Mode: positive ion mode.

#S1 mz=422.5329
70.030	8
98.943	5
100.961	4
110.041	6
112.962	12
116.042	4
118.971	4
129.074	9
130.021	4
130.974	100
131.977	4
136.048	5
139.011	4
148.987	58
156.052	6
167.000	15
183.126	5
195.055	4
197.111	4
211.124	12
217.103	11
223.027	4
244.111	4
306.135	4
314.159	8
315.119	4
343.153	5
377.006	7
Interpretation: Reads as inorganic or metal-containing ion. Confidence 0.80. Elutes at 123 s.

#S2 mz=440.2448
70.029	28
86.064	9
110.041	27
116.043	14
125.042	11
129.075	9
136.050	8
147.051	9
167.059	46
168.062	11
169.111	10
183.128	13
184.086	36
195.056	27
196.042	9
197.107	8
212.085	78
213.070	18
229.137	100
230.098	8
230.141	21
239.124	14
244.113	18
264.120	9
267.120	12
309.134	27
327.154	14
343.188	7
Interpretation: By mass alone: 136.050 C6H6N3O+, 70.029 C3H4NO+. Formula: undetermined. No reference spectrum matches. Elutes at 126 s.

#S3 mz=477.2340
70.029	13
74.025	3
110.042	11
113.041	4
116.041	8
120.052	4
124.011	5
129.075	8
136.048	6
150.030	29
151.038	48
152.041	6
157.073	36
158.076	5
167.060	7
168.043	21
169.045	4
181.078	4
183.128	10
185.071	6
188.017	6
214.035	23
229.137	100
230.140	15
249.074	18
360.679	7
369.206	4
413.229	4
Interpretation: By mass alone: 150.030 C6H4N3O2+, 70.029 C3H4NO+. Formula: undetermined. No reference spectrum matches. Elutes at 129 s.

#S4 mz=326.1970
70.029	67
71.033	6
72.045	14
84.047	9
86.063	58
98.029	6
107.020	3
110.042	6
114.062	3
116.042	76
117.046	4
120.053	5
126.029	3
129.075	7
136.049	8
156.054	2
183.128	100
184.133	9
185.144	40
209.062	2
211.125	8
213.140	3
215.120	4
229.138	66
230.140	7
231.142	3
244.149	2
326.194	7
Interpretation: By mass alone: 72.045 C3H6NO+, 70.029 C3H4NO+. Formula: undetermined. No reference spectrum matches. Elutes at 133 s.

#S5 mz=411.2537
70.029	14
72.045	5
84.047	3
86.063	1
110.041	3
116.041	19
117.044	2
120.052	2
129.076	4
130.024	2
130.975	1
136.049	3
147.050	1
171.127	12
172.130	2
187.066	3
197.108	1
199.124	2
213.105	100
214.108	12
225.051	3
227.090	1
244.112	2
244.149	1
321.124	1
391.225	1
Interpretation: By mass alone: 72.045 C3H6NO+, 70.029 C3H4NO+. Formula: undetermined. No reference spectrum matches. Elutes at 136 s.

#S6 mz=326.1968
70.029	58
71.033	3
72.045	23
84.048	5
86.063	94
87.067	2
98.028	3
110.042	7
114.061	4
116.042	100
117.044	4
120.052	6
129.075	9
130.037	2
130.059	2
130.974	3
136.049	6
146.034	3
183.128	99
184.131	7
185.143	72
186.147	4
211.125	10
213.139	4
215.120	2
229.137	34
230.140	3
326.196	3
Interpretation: By mass alone: 72.045 C3H6NO+, 70.029 C3H4NO+. Formula: undetermined. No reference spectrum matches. Elutes at 136 s.

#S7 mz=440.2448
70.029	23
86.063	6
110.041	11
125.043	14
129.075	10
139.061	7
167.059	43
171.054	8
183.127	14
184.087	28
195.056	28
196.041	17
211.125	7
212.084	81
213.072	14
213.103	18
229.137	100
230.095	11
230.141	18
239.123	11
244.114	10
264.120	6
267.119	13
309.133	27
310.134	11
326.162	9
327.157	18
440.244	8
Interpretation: By mass alone: 139.061 C5H7N4O+, 70.029 C3H4NO+. Formula: undetermined. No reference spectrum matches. Elutes at 136 s.

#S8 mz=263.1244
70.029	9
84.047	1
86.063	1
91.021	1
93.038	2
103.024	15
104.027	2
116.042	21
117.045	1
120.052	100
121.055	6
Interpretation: By mass alone: 70.029 C3H4NO+. Candidate ion formulas, none certain: C10H19N2O6+ (42% of fragment height). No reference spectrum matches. Elutes at 138 s.

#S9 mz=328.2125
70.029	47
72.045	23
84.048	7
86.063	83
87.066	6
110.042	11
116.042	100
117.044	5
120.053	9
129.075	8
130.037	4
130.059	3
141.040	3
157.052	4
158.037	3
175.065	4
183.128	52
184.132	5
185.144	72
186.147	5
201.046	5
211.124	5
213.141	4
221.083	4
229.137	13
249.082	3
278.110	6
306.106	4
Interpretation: By mass alone: 72.045 C3H6NO+, 70.029 C3H4NO+. Formula: undetermined. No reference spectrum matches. Elutes at 139 s.

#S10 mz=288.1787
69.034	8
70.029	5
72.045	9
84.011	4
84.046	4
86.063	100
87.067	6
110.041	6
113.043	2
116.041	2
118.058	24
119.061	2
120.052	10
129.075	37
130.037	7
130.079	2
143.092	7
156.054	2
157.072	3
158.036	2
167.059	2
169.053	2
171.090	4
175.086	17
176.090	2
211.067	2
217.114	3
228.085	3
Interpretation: Likely magnesium adduct ion: MgC11H26N3O4+. Confidence 0.55. Elutes at 142 s.

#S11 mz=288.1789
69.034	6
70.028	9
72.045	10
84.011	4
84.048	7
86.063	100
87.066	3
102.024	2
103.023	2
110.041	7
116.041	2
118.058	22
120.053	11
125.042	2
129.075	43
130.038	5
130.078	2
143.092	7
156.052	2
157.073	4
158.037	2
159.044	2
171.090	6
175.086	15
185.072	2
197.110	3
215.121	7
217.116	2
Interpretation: Likely magnesium adduct ion: MgC11H26N3O4+. Confidence 0.55. Elutes at 143 s.

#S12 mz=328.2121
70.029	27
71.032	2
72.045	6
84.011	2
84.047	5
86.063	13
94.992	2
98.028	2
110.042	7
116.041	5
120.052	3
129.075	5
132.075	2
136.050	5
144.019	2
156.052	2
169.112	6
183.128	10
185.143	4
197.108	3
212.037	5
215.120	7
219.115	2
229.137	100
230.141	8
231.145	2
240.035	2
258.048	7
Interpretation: By mass alone: 72.045 C3H6NO+, 70.029 C3H4NO+. Formula: undetermined. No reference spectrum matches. Elutes at 150 s.

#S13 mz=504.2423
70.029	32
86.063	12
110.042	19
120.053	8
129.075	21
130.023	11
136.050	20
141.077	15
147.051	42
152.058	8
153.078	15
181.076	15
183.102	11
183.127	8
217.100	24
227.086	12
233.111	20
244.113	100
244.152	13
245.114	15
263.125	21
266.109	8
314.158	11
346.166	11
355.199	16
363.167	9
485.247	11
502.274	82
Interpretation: By mass alone: 141.077 C5H9N4O+, 70.029 C3H4NO+. Formula: undetermined. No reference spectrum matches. Elutes at 154 s.

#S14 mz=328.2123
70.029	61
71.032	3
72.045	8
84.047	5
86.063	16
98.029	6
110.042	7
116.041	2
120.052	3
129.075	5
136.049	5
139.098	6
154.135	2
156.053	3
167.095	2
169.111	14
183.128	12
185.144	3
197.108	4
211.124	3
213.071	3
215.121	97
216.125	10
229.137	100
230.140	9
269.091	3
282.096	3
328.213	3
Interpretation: By mass alone: 139.098 C6H11N4+, 72.045 C3H6NO+, 70.029 C3H4NO+. Formula: undetermined. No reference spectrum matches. Elutes at 154 s.

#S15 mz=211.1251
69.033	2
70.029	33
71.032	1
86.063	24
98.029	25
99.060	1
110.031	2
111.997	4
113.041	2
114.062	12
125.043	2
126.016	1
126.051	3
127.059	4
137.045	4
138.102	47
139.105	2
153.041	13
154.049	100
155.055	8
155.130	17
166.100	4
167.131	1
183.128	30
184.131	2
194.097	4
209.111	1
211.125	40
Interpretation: Formula: undetermined. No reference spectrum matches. Elutes at 159 s.

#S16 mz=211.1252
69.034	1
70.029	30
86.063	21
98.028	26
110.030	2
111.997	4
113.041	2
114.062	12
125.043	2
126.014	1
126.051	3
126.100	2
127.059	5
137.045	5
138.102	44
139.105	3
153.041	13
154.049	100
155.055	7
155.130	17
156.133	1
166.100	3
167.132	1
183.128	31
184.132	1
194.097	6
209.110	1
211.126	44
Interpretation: Formula: undetermined. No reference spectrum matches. Elutes at 159 s.

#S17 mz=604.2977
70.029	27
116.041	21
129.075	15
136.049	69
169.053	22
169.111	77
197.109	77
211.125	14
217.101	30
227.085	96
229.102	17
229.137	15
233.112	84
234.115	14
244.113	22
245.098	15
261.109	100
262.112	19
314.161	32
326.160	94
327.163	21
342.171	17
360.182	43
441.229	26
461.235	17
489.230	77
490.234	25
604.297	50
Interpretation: By mass alone: 70.029 C3H4NO+. Formula: undetermined. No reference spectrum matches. Elutes at 160 s.

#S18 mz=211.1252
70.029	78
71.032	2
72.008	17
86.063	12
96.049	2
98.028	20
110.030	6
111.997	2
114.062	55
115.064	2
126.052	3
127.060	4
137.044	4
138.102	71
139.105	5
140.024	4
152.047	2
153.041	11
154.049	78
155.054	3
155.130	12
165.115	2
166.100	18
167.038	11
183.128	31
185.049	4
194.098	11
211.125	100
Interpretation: Neutral losses: NH3 to 194.098. Formula: undetermined. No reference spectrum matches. Elutes at 162 s.

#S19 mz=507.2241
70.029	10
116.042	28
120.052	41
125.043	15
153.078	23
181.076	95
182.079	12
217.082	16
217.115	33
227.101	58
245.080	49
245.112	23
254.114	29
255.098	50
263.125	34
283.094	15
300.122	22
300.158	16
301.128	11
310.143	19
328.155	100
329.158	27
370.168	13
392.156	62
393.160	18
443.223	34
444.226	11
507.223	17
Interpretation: By mass alone: 70.029 C3H4NO+. Formula: undetermined. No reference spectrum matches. Elutes at 163 s.

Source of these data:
Source given for the study: Skin microbe isolates
Acquired on: impact HD
Preparation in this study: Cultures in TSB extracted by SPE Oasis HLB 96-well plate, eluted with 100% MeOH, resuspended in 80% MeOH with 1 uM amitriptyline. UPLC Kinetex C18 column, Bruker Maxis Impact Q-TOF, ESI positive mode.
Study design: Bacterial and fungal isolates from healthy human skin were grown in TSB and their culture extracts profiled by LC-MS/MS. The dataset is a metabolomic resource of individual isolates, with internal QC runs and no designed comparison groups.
This injection: material: culture extract of skin isolate; setting: human skin isolate; medium: TSB; extract: SPE HLB, 100% MeOH elution
Data set: Human Skin Microbiome Isolates
